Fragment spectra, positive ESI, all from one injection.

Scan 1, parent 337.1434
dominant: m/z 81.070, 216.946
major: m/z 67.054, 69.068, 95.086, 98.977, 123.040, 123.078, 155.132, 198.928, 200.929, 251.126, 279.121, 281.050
Tentative composition C21H21O4+. Some main peaks are unassigned, so the spectrum may be mixed. Observed at 24.5 min.

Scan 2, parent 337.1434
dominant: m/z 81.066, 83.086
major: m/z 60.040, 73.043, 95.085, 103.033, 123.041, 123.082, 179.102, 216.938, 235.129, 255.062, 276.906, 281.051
Fragments with one fitting formula: 95.085 C7H11+, 83.086 C6H11+. Observed at 24.6 min.

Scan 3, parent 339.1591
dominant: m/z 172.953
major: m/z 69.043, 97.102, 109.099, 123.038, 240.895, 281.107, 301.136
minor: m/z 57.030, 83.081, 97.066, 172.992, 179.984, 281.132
Fragments with one fitting formula: 97.102 C7H13+. Observed at 24.6 min.

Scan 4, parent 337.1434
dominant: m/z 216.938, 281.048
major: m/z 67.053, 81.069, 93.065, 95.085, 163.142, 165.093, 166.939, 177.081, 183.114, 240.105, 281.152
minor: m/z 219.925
Fragments with one fitting formula: 95.085 C7H11+. Observed at 24.6 min.

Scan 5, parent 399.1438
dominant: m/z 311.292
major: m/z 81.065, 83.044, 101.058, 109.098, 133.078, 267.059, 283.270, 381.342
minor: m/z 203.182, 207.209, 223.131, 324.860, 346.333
Tentative composition C22H23O7+. Some main peaks are unassigned, so the spectrum may be mixed. Observed at 24.7 min.

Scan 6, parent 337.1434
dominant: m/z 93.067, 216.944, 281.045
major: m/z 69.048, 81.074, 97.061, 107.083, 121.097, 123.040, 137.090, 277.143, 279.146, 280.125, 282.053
Fragments with one fitting formula: 121.097 C4H13N2O2+. Observed at 24.7 min.

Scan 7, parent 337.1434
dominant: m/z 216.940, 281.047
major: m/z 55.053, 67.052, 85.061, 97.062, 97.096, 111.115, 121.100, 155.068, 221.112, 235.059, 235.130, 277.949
Fragments with one fitting formula: 121.100 C9H13+, 55.053 C4H7+. Observed at 24.8 min.

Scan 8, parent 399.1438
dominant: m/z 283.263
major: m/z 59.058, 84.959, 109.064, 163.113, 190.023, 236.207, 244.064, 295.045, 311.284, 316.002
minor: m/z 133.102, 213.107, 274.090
Unassigned. Observed at 24.8 min.

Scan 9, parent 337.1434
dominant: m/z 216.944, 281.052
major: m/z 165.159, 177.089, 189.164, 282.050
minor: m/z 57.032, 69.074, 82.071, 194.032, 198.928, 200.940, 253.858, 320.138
Fragments with one fitting formula: 57.032 C3H5O+. Observed at 24.8 min.

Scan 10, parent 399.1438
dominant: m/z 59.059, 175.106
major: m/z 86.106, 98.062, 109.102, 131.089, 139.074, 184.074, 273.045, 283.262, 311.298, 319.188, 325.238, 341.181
Fragments with one fitting formula: 109.102 C8H13+. Observed at 24.8 min.

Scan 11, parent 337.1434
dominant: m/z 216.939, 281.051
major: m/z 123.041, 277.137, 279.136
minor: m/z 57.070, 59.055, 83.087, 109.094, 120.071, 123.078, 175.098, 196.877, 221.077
Fragments with one fitting formula: 57.070 C4H9+. Observed at 24.9 min.

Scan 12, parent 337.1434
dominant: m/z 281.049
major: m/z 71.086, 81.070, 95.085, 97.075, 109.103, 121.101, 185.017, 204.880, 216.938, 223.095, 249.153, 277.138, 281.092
Fragments with one fitting formula: 121.101 C9H13+, 97.075 C5H9N2+, 95.085 C7H11+, 81.070 C6H9+, 71.086 C5H11+. Observed at 24.9 min.

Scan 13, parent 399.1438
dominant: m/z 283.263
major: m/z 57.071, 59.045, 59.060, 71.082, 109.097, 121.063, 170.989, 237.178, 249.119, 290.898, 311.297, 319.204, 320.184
Fragments with one fitting formula: 59.060 C2H7N2+. Observed at 25.0 min.

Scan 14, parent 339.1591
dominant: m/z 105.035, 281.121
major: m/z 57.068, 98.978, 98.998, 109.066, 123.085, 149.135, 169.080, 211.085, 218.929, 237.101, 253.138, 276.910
No annotation. Observed at 25.0 min.

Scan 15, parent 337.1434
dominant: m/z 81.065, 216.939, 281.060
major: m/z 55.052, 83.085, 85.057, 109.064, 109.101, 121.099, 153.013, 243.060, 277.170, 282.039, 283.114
Fragments with one fitting formula: 109.101 C8H13+, 83.085 C6H11+. Observed at 25.0 min.

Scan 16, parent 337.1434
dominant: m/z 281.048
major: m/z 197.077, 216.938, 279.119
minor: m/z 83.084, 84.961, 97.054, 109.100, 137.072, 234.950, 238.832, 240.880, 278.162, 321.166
Fragments with one fitting formula: 109.100 C8H13+. Observed at 25.1 min.

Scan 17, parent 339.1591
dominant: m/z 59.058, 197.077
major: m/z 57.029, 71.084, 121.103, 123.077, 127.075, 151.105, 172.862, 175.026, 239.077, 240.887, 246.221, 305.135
Fragments with one fitting formula: 127.075 C7H11O2+. Observed at 25.1 min.

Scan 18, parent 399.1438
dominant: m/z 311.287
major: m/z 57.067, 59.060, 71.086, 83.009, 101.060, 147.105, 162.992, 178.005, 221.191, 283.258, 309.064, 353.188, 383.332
Fragments with one fitting formula: 101.060 C5H9O2+, 71.086 C5H11+, 59.060 C2H7N2+. Observed at 25.1 min.

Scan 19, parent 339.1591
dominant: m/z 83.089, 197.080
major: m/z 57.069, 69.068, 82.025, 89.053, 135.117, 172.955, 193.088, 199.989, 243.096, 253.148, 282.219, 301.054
Tentative composition C21H23O4+. Some main peaks are unassigned, so the spectrum may be mixed. Observed at 25.2 min.

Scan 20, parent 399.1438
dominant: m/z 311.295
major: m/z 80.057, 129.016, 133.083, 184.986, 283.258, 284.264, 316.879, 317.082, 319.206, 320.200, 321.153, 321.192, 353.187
No annotation. Observed at 25.3 min.

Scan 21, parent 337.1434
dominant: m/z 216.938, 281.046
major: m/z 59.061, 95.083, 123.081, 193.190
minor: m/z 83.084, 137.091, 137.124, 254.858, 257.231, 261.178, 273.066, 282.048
Fragments with one fitting formula: 59.061 C2H7N2+. Observed at 25.3 min.

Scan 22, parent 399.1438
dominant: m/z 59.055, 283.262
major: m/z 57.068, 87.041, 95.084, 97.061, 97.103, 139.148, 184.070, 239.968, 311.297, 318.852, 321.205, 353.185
Fragments with one fitting formula: 139.148 C10H19+. Observed at 25.4 min.

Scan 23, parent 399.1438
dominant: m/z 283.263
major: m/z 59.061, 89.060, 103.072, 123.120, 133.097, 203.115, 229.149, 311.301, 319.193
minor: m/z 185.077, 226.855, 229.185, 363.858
Fragments with one fitting formula: 89.060 C4H9O2+, 59.061 C2H7N2+. Observed at 25.5 min.

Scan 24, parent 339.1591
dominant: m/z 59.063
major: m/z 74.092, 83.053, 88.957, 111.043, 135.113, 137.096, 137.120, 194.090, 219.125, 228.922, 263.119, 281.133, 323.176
Fragments with one fitting formula: 137.096 C9H13O+. Observed at 25.5 min.

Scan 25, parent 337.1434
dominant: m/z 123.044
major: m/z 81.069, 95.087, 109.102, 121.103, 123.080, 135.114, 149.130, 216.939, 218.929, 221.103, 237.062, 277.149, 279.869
Tentative composition C21H21O4+. Some main peaks are unassigned, so the spectrum may be mixed. Observed at 25.5 min.

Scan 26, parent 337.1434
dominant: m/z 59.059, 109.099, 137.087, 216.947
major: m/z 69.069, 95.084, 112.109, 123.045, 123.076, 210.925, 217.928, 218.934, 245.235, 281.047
Fragments with one fitting formula: 69.069 C5H9+. Observed at 25.6 min.

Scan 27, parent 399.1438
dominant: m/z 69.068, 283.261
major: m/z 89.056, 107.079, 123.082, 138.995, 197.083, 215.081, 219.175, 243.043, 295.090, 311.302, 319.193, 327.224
Not annotated. Observed at 25.6 min.

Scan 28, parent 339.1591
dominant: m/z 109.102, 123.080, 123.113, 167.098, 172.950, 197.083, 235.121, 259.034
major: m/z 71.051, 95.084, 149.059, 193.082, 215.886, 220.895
Tentative composition C21H23O4+. Some main peaks are unassigned, so the spectrum may be mixed. Observed at 25.6 min.

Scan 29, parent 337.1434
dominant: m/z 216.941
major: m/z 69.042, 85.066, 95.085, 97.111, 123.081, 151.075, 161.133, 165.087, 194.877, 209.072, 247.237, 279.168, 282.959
Fragments with one fitting formula: 95.085 C7H11+. Observed at 25.6 min.

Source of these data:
Source: Homo sapiens
Instrument: 6520 Quadrupole Time-of-Flight LC/MS
Study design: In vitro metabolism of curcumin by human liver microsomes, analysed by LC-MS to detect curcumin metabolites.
Preparation in this study: Curcumin incubated with human liver microsomes in vitro; analysed by LC-QTOF MS on an Agilent 6520.
This injection: setting: in vitro incubation; treatment: curcumin; material: human liver microsomes
Study: curcumin metabolite by human liver microsomes in vitro
Accession: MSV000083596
